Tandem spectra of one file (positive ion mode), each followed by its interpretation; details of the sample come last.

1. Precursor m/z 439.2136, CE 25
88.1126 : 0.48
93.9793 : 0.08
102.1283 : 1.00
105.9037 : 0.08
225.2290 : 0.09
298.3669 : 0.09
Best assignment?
Small ions: 102.1283 C6H16N+, 88.1126 C5H14N+. Tentative formulas, best first: C27H27N4O2+ (59% of fragment height). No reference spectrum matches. Eluted at 32 s.

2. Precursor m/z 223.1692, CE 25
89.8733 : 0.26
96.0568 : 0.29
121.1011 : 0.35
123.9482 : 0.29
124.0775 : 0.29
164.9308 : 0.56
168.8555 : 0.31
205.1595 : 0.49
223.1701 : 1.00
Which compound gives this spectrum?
Ion formula probably C14H23O2+. Eluted at 33 s.

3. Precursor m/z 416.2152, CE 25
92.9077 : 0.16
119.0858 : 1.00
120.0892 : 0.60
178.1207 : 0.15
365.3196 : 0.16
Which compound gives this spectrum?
Composition C24H31O6+; not identified further. What was isolated is the M+1 isotope of that ion. (p = 0.94). Eluted at 33 s.

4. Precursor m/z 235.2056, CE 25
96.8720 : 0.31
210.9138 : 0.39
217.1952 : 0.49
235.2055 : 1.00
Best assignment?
Ion formula probably C16H27O+. Eluted at 33 s.

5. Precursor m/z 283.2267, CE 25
89.0602 : 1.00
106.8532 : 0.25
133.0858 : 0.64
143.1638 : 0.21
197.8853 : 0.21
200.1678 : 0.23
251.2042 : 0.20
265.2166 : 0.49 C17H29O2+ (loss of H2O)
Annotation?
Ion C17H31O3+, likely [M+H]+ of C17H30O3; structure open. This scan alone may not settle the call. (p = 0.73) The spectrum may be mixed. Eluted at 33 s.

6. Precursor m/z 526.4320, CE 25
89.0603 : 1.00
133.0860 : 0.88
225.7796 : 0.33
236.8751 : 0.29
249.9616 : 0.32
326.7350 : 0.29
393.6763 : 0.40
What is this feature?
Ion formula probably C27H60NO8+. (p = 0.59). Eluted at 34 s.

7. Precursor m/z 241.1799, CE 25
93.0704 : 0.45 C7H9+ (loss of C7H16O3)
102.1282 : 0.48
118.9944 : 0.40
127.1124 : 0.47 C8H15O+ (loss of C6H10O2)
162.1180 : 0.39
223.1699 : 1.00 C14H23O2+ (loss of H2O)
241.1787 : 0.38 C14H25O3+ precursor
Which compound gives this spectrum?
Ion formula probably C14H25O3+. (p = 0.86) The spectrum may be mixed. Eluted at 34 s.
Chance of each structure for C14H24O3 [M+H]+: 4,10-dimethyl-5,7,9-trioxadispiro[5.1.58.26]pentadecane, CC1CCCC2(CCC3(CCCC(C)O3)O2)O1: 0.09; 2,8,13-trioxatricyclo[10.5.0.03,9]heptadecane, C1CCC2OC3CCCCOC3CCC2OC1: 0.04; 5-hydroxy-3,4-dimethyl-5-octylfuran-2-one, CCCCCCCCC1(O)OC(=O)C(C)=C1C: 0.04; not listed: 0.83

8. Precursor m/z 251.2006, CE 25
79.0549 : 0.12 C6H7+ (loss of C10H20O2)
81.0706 : 0.13 C6H9+ (loss of C10H18O2)
93.0709 : 0.17 C7H9+ (loss of C9H18O2)
95.0497 : 0.12 C6H7O+ (loss of C10H20O)
95.0862 : 0.14 C7H11+ (loss of C9H16O2)
97.0656 : 0.12 C6H9O+ (loss of C10H18O)
99.0808 : 0.13 C6H11O+ (loss of C10H16O)
107.0860 : 0.11 C8H11+ (loss of C8H16O2)
109.1015 : 0.16 C8H13+ (loss of C8H14O2)
113.0966 : 0.14 C7H13O+ (loss of C9H14O)
117.0705 : 0.08 C9H9+ (loss of C7H18O2)
119.0861 : 0.13 C9H11+ (loss of C7H16O2)
121.0653 : 0.11 C8H9O+ (loss of C8H18O)
121.1015 : 0.24 C9H13+ (loss of C7H14O2)
123.1169 : 0.15 C9H15+ (loss of C7H12O2)
133.1011 : 0.24 C10H13+ (loss of C6H14O2)
135.0809 : 0.10 C9H11O+ (loss of C7H16O)
135.1172 : 0.09 C10H15+ (loss of C6H12O2)
147.1167 : 0.14 C11H15+ (loss of C5H12O2)
159.1169 : 0.12
215.1799 : 0.28 C16H23+ (loss of 2 H2O)
223.9775 : 0.28
233.1899 : 0.38
241.9878 : 0.92
251.2016 : 1.00 C16H27O2+ precursor
What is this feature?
Composition C16H27O2+; not identified further. (p = 0.91). Eluted at 36 s.

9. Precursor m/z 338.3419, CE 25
81.0707 : 0.34 C6H9+
83.0863 : 0.48 C6H11+
88.1128 : 1.00 C5H14N+
97.1018 : 0.36 C7H13+
135.1171 : 0.27 C10H15+
166.8510 : 0.19
187.9690 : 0.17
260.0236 : 0.17
303.3044 : 0.30
313.1165 : 0.15
338.3427 : 0.84 C22H44NO+ precursor
What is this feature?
Probably FA 22:1 amide, C22H43NO, as [M+H]+. (p = 0.78). Eluted at 36 s.

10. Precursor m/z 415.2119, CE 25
119.0859 : 1.00 C9H11+
240.9889 : 0.04
What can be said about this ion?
Ion formula probably C24H31O6+. (p = 0.69). Eluted at 36 s.
Chance of each structure for C24H30O6 [M+H]+: Dimethyldibenzylidene sorbitol, Cc1ccc(C2OC3COC(c4ccc(C)c(C)c4)OC3C(C(O)CO)O2)cc1C: 0.23; CCc1ccc(C2OC3COC(c4ccc(CC)cc4)OC3C(C(O)CO)O2)cc1: 0.07; not listed: 0.70

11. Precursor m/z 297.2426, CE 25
80.9487 : 0.24
95.0863 : 0.25 C7H11+
121.1018 : 0.47 C9H13+ (loss of C9H20O3)
170.0011 : 0.25
243.2115 : 0.37 C18H27+ (loss of 3 H2O)
251.2373 : 0.22 C17H31O+ (loss of CH2O2)
261.2233 : 0.36 C18H29O+ (loss of 2 H2O)
279.2315 : 1.00
297.2411 : 0.24 C18H33O3+ precursor
Best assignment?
Composition C18H33O3+; not identified further. (p = 1.00). Eluted at 36 s.

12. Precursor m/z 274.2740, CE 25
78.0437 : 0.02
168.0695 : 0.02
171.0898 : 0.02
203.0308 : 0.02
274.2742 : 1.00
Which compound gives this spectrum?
Ion formula probably C16H36NO2+. Eluted at 36 s.

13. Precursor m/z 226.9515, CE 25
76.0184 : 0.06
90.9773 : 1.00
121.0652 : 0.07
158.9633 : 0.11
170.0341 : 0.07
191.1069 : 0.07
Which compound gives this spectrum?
Probably not a sample metabolite as such: salt cluster ion, C3HO4F3Na3+. (p = 0.97). Eluted at 36 s.

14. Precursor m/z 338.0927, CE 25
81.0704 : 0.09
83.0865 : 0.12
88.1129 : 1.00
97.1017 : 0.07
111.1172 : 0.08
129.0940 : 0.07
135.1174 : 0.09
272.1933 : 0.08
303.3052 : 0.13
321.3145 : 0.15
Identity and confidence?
Small ions: 135.1174 C10H15+, 111.1172 C8H15+, 97.1017 C7H13+, 88.1129 C5H14N+, 81.0704 C6H9+. No formula scored well. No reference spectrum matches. The spectrum may be mixed. Eluted at 37 s.

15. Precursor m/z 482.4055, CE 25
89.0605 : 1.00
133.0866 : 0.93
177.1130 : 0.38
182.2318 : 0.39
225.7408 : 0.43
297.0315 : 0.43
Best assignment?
Ion C25H56NO7+, likely [M+NH4]+ of C25H52O7; structure open. Class: Organooxygen compounds. This scan alone may not settle the call. (p = 0.91). Eluted at 39 s.
Chance of each structure for C25H52O7 [M+NH4]+: CCCCCCCCCCCCCOCCOCCOCCOCCOCCOCCO: 0.23; CCCCCCCCCCCC(C)OCCOCCOCCOCCOCCOCCO (in silico): 0.05; not listed: 0.72

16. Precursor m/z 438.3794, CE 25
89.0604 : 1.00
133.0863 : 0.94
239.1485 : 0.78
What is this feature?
Ion C23H52NO6+, likely [M+NH4]+ of C23H48O6; structure open. Class: Organooxygen compounds. (p = 0.92). Eluted at 40 s.
Chance of each structure for C23H48O6 [M+NH4]+: 2-[2-[2-[2-(2-tridecoxyethoxy)ethoxy]ethoxy]ethoxy]ethanol, CCCCCCCCCCCCCOCCOCCOCCOCCOCCO: 0.15; CCCCCCCCCCCC(C)OCCOCCOCCOCCOCCO (in silico): 0.05; not listed: 0.80

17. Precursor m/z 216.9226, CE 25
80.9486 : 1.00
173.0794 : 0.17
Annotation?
Probably not a sample metabolite as such: salt cluster ion, C2H2O4ClNa4+. This scan alone may not settle the call. (p = 0.95) The spectrum may be mixed. Eluted at 41 s.

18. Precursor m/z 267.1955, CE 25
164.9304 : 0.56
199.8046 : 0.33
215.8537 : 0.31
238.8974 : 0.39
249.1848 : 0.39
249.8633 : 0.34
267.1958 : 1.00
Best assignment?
Composition C16H27O3+; not identified further. This scan alone may not settle the call. Eluted at 42 s.

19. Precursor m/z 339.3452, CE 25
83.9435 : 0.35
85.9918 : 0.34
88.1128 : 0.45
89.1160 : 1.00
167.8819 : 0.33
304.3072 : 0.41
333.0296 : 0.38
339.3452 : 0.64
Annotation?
Composition C22H44NO+; not identified further. What was isolated is the M+1 isotope of that ion. Eluted at 43 s.

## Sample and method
MS platform: Thermo Q Exactive Orbitrap
This injection: method: positive ion mode; run type: pooled QC; material: Renal cancer cells (RCC4); chromatography: Reversed phase; ACQUITY UPLC CSH C18 (150 x 2.1mm,1.7um); sample source: Renal cancer cells (RCC4) Factor Value[Ion
Data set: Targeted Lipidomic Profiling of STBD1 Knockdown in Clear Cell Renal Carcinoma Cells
